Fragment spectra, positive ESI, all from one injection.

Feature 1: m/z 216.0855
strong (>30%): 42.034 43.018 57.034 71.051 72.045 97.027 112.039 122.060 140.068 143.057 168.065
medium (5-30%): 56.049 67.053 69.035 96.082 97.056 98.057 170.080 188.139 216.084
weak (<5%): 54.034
Ion formula probably C9H14NO5+. RT 37.1 min.
Assigned peaks: 42.034 C2H4N+ (C7H10O5 lost) | 43.018 C2H3O+ (C7H11NO4 lost) | 56.049 C3H6N+ (C6H8O5 lost) | 57.034 C3H5O+ (C6H9NO4 lost) | 67.053 C5H7+ (C4H7NO5 lost) | 72.045 C3H6NO+ (C6H8O4 lost) | 112.039 C5H6NO2+ (C4H8O3 lost) | 122.060 C7H8NO+ (C2H6O4 lost) | 168.065 C8H10NO3+ (CH4O2 lost) | 170.080 C8H12NO3+ (CH2O2 lost) | 216.084 precursor

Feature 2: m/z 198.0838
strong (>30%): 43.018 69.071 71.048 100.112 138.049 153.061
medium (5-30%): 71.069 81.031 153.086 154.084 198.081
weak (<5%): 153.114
Ion formula probably C6H13N3NaO3+. A better scan would help confirm this. RT 36.8 min.
Assigned peaks: 43.018 C2H3O+ (C4H10N3NaO2 lost) | 69.071 C5H9+ (CH4N3NaO3 lost) | 81.031 C3H6NaO+ (C3H7N3O2 lost)

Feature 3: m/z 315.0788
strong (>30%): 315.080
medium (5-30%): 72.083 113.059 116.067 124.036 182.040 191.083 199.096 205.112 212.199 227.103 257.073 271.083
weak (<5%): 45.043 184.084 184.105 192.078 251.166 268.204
Ion formula probably C10H16N2NaO8+. RT 36.3 min.

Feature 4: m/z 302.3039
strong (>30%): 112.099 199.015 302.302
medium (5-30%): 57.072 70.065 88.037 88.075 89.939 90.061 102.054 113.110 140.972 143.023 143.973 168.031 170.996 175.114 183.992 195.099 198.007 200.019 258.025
Ion formula probably C18H40NO2+. RT 38.8 min.

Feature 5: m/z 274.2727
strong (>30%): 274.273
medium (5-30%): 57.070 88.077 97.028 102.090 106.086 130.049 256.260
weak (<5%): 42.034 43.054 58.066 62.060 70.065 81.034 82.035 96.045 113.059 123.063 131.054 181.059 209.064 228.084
[M+H]+ of C16H35NO2; a weak lead is Lauryldiethanolamine, CCCCCCCCCCCCN(CCO)CCO or something close to it. RT 40.1 min.

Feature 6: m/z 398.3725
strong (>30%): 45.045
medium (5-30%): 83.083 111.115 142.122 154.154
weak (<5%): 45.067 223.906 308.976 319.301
Candidate ion formulas, none certain: C23H48N3O2+ (51% of fragment height). RT 39.7 min.

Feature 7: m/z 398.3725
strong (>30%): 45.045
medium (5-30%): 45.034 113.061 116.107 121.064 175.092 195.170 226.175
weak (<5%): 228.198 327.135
Candidate ion formulas, none certain: C23H48N3O2+ (51% of fragment height). Low-mass fragments fit 45.034 C2H5O+. RT 37.5 min.

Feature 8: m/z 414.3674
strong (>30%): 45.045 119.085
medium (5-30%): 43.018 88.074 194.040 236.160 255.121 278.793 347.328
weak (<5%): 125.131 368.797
Candidate ion formulas, none certain: C23H48N3O3+ (58% of fragment height). Low-mass fragments fit 119.085 C9H11+, 43.018 C2H3O+. RT 37.6 min.

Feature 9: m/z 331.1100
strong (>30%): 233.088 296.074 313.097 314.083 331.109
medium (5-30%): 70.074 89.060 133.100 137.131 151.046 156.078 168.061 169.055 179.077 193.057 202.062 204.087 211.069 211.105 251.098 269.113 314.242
Ion formula probably C11H20N2NaO8+. RT 40.1 min.
Assigned peaks: 89.060 C4H9O2+ | 133.100 C10H13+ (CH7N2NaO8 lost) | 151.046 C5H8N2NaO2+ (C6H12O6 lost) | 193.057 C7H10N2NaO3+ (C4H10O5 lost) | 204.087 C8H14NO5+ (C3H6NNaO3 lost) | 211.069 C7H12N2NaO4+ (C4H8O4 lost) | 211.105 C8H16N2NaO3+ (C3H4O5 lost) | 251.098 C10H16N2NaO4+ (CH4O4 lost) | 314.083 C11H17NNaO8+ (NH3 lost) | 331.109 precursor

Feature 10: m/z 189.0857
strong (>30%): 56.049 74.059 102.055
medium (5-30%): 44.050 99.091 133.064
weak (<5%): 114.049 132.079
C7H13N2O4+; most likely C7H12N2O4 as [M+H]+. No structure assigned. RT 38.2 min.
Assigned peaks: 44.050 C2H6N+ (C5H7NO4 lost) | 56.049 C3H6N+ (C4H7NO4 lost) | 74.059 C3H8NO+ (C4H5NO3 lost) | 99.091 C5H11N2+ (C2H2O4 lost) | 102.055 C4H8NO2+ (C3H5NO2 lost)

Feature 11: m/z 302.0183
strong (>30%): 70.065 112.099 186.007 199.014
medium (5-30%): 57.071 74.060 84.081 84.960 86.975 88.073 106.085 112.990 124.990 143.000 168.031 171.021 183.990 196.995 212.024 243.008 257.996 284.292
Low-mass fragments fit 84.081 C5H10N+, 74.060 C3H8NO+, 70.065 C4H8N+, 57.071 C4H9+. Commonly read as 70.065 (proline immonium), though other structures fit. RT 39.4 min.

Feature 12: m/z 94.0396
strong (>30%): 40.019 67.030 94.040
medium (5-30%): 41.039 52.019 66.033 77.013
C4H4N3+; most likely C4H3N3 as [M+H]+. No structure assigned. RT 38.2 min.

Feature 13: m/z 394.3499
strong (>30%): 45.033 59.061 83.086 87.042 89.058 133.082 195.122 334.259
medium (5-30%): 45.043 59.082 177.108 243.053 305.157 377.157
Ion formula probably C21H48NO5+. This spectrum alone may not be enough to confirm it. Much of the strong signal is not assigned to this ion. RT 37.7 min.

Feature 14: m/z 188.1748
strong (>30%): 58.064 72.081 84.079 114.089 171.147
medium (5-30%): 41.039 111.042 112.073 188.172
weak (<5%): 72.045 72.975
[M+H]+ of C9H21N3O; a weak lead is N8-Acetylspermidine, CC(=O)NCCCCNCCCN or something close to it. A better scan would help confirm this. RT 37.6 min.
Assigned peaks: 41.039 C3H5+ (C6H17N3O lost) | 58.064 C3H8N+ (C6H14N2O lost) | 72.081 C4H10N+ (C5H12N2O lost)
Ranked candidates for C9H21N3O [M+H]+: N8-Acetylspermidine, CC(=O)NCCCCNCCCN (0.08) | N1-Acetylspermidine, CC(=O)NCCCNCCCCN (0.04) | something else (0.88)

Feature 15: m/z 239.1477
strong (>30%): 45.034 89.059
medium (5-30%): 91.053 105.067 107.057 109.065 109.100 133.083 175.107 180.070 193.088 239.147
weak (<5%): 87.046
[M+H]+ of C10H22O6, probably pentaethylene glycol, OCCOCCOCCOCCOCCO. A better scan would help confirm this. RT 38.2 min.
Assigned peaks: 45.034 C2H5O+ (C8H18O5 lost) | 89.059 C4H9O2+ (C6H14O4 lost) | 109.065 C7H9O+ (C3H14O5 lost) | 109.100 C8H13+ (C2H10O6 lost) | 239.147 precursor
Ranked candidates for C10H22O6 [M+H]+: pentaethylene glycol, OCCOCCOCCOCCOCCO (0.71) | something else (0.29)

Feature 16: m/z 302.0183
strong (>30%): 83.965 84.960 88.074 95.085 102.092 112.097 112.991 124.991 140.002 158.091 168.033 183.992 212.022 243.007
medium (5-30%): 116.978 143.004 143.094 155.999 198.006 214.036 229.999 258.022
Low-mass fragments fit 95.085 C7H11+. RT 40.0 min.

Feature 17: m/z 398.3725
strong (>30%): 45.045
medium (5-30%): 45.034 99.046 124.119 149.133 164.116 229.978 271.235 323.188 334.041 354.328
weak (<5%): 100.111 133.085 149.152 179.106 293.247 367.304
Candidate ion formulas, none certain: C23H48N3O2+ (45% of fragment height). Low-mass fragments fit 149.133 C11H17+, 45.034 C2H5O+. RT 38.3 min.

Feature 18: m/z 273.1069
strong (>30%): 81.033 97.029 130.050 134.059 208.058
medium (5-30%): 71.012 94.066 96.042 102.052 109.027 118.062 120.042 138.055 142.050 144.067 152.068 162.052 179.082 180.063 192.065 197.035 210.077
Ion formula probably C11H17N2O6+. A better scan would help confirm this. RT 39.3 min.
Assigned peaks: 71.012 C3H3O2+ | 81.033 C5H5O+ (C6H12N2O5 lost) | 94.066 C6H8N+ (C5H9NO6 lost) | 97.029 C5H5O2+ (C6H12N2O4 lost) | 130.050 C5H8NO3+ (C6H9NO3 lost) | 138.055 C7H8NO2+ (C4H9NO4 lost) | 142.050 C6H8NO3+ (C5H9NO3 lost) | 179.082 C9H11N2O2+ (C2H6O4 lost) | 192.065 C10H10NO3+ (CH7NO3 lost)

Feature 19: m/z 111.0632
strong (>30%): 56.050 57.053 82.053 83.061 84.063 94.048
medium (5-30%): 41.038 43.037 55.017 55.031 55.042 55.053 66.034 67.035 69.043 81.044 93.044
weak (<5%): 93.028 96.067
Unknown. RT 39.3 min.

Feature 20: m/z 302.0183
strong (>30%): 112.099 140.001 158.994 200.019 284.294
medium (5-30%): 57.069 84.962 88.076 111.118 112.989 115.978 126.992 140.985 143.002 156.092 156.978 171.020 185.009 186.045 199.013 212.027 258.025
Low-mass fragments fit 88.076 C4H10NO+, 57.069 C4H9+. RT 38.6 min.

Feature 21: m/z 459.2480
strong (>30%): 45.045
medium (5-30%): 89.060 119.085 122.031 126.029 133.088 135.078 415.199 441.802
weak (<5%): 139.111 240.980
Low-mass fragments fit 119.085 C9H11+, 89.060 C4H9O2+. RT 37.6 min.

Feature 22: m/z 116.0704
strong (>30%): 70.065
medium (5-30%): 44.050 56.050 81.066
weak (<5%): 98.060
[M+H]+ of C5H9NO2, probably Proline, O=C(O)C1CCCN1. Class: Carboxylic acids and derivatives. RT 36.6 min.
Assigned peaks: 44.050 C2H6N+ (C3H4O2 lost) | 56.050 C3H6N+ (C2H4O2 lost) | 70.065 C4H8N+ pyrrolinium (proline/pyrrolidine immonium) | 98.060 C5H8NO+ (H2O lost)
Ranked candidates for C5H9NO2 [M+H]+: Proline, O=C(O)C1CCCN1 (0.72) | 2-(prop-1-enylamino)acetic acid, CC=CNCC(=O)O (0.07) | something else (0.21)

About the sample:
Species: Homo sapiens
MS platform: 6545 Q-TOF LC/MS
Sample: dose: 12 uL injection
Study: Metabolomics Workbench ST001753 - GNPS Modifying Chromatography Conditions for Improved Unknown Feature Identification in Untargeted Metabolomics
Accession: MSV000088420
